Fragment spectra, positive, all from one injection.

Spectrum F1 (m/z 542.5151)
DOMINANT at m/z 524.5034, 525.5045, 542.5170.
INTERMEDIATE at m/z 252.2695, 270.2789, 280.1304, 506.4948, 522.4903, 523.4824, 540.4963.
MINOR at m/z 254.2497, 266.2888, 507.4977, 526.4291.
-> C33H68NO4+; most likely C33H67NO4 as [M+H]+. No structure assigned. Estimated probability 0.97. Retention time: 9.0 min.
Fragment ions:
- 542.5170 C33H68NO4+ precursor
- 524.5034 C33H66NO3+ loss of H2O
- 506.4948 C33H64NO2+ loss of 2 H2O
- 270.2789 C17H36NO+
- 254.2497 C16H32NO+
- 252.2695 C17H34N+

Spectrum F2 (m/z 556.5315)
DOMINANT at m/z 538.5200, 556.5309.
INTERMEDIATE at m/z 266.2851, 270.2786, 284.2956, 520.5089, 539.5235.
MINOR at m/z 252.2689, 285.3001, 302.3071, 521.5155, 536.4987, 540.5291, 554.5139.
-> Likely the lipid Cer 34:0;O3 (C34H69NO4, [M+H]+). Estimated probability 0.85. Retention time: 9.2 min.
Fragment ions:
- 556.5309 C34H70NO4+ precursor
- 538.5200 C34H68NO3+ loss of H2O
- 520.5089 C34H66NO2+ loss of 2 H2O
- 302.3071 C18H40NO2+
- 284.2956 C18H38NO+
- 270.2786 C17H36NO+
- 266.2851 C18H36N+
- 252.2689 C17H34N+

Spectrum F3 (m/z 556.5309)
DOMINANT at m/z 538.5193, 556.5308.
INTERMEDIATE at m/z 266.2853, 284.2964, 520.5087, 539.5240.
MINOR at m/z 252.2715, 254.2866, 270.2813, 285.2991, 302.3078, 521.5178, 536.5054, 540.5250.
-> Likely the lipid Cer 34:0;O3 (C34H69NO4, [M+H]+). Estimated probability 0.85. Retention time: 9.3 min.
Fragment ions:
- 556.5308 C34H70NO4+ precursor
- 538.5193 C34H68NO3+ loss of H2O
- 520.5087 C34H66NO2+ loss of 2 H2O
- 302.3078 C18H40NO2+
- 284.2964 C18H38NO+
- 270.2813 C17H36NO+
- 266.2853 C18H36N+
- 254.2866 C17H36N+

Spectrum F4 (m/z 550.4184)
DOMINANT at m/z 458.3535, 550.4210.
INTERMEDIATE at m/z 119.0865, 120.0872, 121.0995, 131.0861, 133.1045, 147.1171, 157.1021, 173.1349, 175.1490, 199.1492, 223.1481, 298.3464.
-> By mass alone: 157.1021 C12H13+, 147.1171 C11H15+, 131.0861 C10H11+, 119.0865 C9H11+. No formula scored well. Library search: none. Retention time: 9.2 min.

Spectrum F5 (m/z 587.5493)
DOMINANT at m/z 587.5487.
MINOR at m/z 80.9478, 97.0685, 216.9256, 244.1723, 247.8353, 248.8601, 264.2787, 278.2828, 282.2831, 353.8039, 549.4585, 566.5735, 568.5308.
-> Best ion formula, uncertain: C36H72N2NaO2+. Another ion of the same compound would help confirm this. Retention time: 8.9 min.

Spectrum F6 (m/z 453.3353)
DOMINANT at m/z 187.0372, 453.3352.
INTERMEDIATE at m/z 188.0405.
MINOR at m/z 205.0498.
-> Best ion formula, uncertain: C28H46NaO3+. Estimated probability 0.58. Retention time: 9.1 min.
Fragment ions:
- 453.3352 C28H46NaO3+ precursor
- 187.0372 C9H8NaO3+
Possible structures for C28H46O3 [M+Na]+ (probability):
- Cc1c(O)cc2c(c1C=O)OC(C)(CCCC(C)CCCC(C)CCCC(C)C)CC2, p=11%
- Cc1cc(O)c(C=O)c2c1OC(C)(CCCC(C)CCCC(C)CCCC(C)C)CC2, p=10%
- CC(=O)c1c(O)ccc2c1OC(C)(CCCC(C)CCCC(C)CCCC(C)C)CC2, p=6%
- CC(=O)c1cc2c(cc1O)OC(C)(CCCC(C)CCCC(C)CCCC(C)C)CC2, p=4%
- something else, p=69%

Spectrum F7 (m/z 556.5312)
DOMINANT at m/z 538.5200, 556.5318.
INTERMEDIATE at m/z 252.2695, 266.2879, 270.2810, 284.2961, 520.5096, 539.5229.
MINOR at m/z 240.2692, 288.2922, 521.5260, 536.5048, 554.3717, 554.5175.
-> Likely the lipid Cer 34:0;O3 (C34H69NO4, [M+H]+). Estimated probability 0.79. Retention time: 9.2 min.
Fragment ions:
- 556.5318 C34H70NO4+ precursor
- 538.5200 C34H68NO3+ loss of H2O
- 520.5096 C34H66NO2+ loss of 2 H2O
- 288.2922 C17H38NO2+
- 284.2961 C18H38NO+
- 270.2810 C17H36NO+
- 252.2695 C17H34N+
- 240.2692 C16H34N+

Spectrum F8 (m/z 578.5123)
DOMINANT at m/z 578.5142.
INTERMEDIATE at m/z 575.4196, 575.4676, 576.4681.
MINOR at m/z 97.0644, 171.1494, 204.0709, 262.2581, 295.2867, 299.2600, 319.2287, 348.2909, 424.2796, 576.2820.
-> Best ion formula, uncertain: C34H69NNaO4+. Another ion of the same compound would help confirm this. Retention time: 9.3 min.

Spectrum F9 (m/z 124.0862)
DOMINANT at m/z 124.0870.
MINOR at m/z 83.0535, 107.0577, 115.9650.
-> Best ion formula, uncertain: C6H10N3+. A better scan would help confirm this. Retention time: 9.1 min.

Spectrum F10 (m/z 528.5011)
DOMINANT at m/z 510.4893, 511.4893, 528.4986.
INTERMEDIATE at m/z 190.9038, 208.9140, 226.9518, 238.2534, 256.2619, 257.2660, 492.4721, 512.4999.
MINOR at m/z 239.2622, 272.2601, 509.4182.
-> The ion is C32H66NO4+. A better scan would help confirm this. Retention time: 9.0 min.

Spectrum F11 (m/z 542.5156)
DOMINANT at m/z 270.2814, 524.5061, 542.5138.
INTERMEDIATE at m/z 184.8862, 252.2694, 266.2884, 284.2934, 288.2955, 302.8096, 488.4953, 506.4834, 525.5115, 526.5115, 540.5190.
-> C33H68NO4+; most likely C33H67NO4 as [M+H]+. No structure assigned. Likely class: Sphingolipids. Estimated probability 0.82. Retention time: 8.9 min.
Fragment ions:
- 542.5138 C33H68NO4+ precursor
- 524.5061 C33H66NO3+ loss of H2O
- 270.2814 C17H36NO+
- 252.2694 C17H34N+

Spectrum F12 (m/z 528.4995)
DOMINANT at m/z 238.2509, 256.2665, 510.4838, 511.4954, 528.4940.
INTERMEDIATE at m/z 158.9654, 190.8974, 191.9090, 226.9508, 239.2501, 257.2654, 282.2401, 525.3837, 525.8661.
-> No formula scored well. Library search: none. Retention time: 9.0 min.

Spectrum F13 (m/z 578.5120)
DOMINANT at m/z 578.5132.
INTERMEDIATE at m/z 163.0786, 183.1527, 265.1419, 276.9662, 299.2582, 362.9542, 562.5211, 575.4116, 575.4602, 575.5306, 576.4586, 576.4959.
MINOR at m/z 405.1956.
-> Best ion formula, uncertain: C34H69NNaO4+. Another ion of the same compound would help confirm this. Retention time: 9.2 min.

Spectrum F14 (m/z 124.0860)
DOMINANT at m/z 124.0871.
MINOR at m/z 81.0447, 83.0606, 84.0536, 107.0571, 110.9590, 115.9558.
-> The ion is C6H10N3+. A better scan would help confirm this. Retention time: 9.0 min.

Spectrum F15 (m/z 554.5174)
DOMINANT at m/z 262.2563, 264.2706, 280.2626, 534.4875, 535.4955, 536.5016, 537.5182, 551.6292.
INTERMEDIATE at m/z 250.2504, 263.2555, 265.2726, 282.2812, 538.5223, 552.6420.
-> Likely the lipid Cer 34:1;O3 (C34H67NO4, [M+H]+). Retention time: 9.1 min.

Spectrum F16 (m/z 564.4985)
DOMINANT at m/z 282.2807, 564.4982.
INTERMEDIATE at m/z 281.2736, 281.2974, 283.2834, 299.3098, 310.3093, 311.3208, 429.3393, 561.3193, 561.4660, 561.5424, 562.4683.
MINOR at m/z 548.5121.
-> Tentatively the lipid Cer 33:0;O3 (C33H67NO4, [M+Na]+). Another ion of the same compound would help confirm this. Estimated probability 0.54. Retention time: 9.1 min.
Fragment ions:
- 564.4982 C33H67NNaO4+ precursor
- 310.3093 C20H40NO+
- 282.2807 C18H36NO+

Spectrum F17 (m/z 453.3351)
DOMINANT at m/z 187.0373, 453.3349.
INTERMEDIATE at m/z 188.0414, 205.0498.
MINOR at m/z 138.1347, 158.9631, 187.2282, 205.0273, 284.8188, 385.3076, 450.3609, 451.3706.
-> Best ion formula, uncertain: C30H45O3+. A better scan would help confirm this. Retention time: 9.1 min.

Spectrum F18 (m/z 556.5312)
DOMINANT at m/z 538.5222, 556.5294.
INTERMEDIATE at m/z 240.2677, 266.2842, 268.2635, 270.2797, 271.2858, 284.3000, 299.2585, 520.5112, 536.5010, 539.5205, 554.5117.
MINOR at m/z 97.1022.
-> C34H70NO4+; most likely C34H69NO4 as [M+H]+. No structure assigned. Estimated probability 0.95. Retention time: 9.2 min.
Fragment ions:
- 556.5294 C34H70NO4+ precursor
- 538.5222 C34H68NO3+ loss of H2O
- 520.5112 C34H66NO2+ loss of 2 H2O
- 299.2585 C18H35O3+
- 270.2797 C17H36NO+
- 268.2635 C17H34NO+
- 266.2842 C18H36N+
- 240.2677 C16H34N+
- 97.1022 C7H13+

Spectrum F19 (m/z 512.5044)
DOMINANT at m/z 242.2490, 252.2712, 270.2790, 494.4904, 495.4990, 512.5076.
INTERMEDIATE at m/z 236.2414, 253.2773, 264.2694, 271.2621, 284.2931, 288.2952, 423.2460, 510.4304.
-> The ion is C32H66NO3+. A better scan would help confirm this. Estimated probability 0.96. Retention time: 9.2 min.
Fragment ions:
- 512.5076 C32H66NO3+ precursor
- 271.2621 C17H35O2+
- 270.2790 C17H36NO+
- 264.2694 C18H34N+
- 252.2712 C17H34N+
- 242.2490 C15H32NO+

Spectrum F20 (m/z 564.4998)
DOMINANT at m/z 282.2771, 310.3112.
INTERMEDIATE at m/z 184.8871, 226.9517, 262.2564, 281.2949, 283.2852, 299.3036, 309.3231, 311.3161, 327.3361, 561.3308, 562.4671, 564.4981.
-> Best ion formula, uncertain: C33H67NNaO4+. Another ion of the same compound would help confirm this. Retention time: 9.0 min.

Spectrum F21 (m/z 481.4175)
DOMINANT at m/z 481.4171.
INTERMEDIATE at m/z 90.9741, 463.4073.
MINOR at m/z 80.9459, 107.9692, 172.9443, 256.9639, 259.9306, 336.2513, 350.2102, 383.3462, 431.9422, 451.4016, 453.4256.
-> Losses from the precursor: H2O to 463.4073, CO to 453.4256. No formula scored well. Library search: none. Retention time: 8.9 min.

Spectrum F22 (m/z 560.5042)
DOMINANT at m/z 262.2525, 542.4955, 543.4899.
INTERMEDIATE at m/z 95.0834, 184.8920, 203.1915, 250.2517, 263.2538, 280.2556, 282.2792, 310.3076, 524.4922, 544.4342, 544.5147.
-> Tentatively the lipid Cer 36:4;O2 (C36H65NO3, [M+H]+). A better scan would help confirm this. Estimated probability 0.69. Retention time: 9.0 min.
Fragment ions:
- 542.4955 C36H64NO2+ loss of H2O
- 282.2792 C18H36NO+
- 262.2525 C18H32N+

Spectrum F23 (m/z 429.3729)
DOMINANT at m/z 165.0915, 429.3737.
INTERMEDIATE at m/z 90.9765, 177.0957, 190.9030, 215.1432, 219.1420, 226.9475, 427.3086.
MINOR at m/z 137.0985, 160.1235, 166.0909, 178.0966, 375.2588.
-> The ion is C29H49O2+. Retention time: 8.9 min.

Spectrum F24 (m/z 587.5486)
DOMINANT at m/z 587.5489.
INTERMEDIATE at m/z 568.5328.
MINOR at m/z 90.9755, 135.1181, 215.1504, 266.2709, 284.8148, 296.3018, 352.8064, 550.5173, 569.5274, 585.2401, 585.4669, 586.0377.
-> Best ion formula, uncertain: C36H72N2NaO2+. Another ion of the same compound would help confirm this. Retention time: 8.9 min.

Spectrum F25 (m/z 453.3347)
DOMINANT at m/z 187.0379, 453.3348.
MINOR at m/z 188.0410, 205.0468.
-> Best ion formula, uncertain: C30H45O3+. A better scan would help confirm this. Retention time: 9.1 min.

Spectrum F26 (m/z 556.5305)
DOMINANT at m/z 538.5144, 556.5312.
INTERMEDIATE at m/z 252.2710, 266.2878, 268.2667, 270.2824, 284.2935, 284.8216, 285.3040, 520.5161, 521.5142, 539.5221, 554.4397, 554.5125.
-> The ion is C34H70NO4+. Retention time: 9.2 min.

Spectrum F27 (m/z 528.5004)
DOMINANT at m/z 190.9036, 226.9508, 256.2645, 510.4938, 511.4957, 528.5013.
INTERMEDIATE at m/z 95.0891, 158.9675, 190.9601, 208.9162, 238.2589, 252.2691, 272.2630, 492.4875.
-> Likely the lipid Cer 32:0;O3 (C32H65NO4, [M+H]+). Retention time: 9.0 min.

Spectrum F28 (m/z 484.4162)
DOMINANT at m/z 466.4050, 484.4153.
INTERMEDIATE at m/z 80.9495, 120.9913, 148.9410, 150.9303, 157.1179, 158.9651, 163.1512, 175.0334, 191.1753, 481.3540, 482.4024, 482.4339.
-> Best ion formula, uncertain: C32H54NO2+. Retention time: 9.2 min.

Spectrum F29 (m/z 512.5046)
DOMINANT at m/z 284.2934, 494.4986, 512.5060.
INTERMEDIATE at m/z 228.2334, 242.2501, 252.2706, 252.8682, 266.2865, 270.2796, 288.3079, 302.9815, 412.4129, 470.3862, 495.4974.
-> C32H66NO3+; most likely C32H65NO3 as [M+H]+. No structure assigned. Likely class: Sphingolipids. Estimated probability 0.92. Retention time: 9.3 min.
Fragment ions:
- 512.5060 C32H66NO3+ precursor
- 494.4986 C32H64NO2+ loss of H2O
- 270.2796 C17H36NO+
- 266.2865 C18H36N+
- 252.2706 C17H34N+
- 242.2501 C15H32NO+
- 228.2334 C14H30NO+

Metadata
Source: Homo sapiens
MS platform: impact
Clinical group: healthy
Method: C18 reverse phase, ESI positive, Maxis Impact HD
Extract: ethanol-water (9:1)
Time: day 0
Material: feces
Study: Malawi Legume Study
Repository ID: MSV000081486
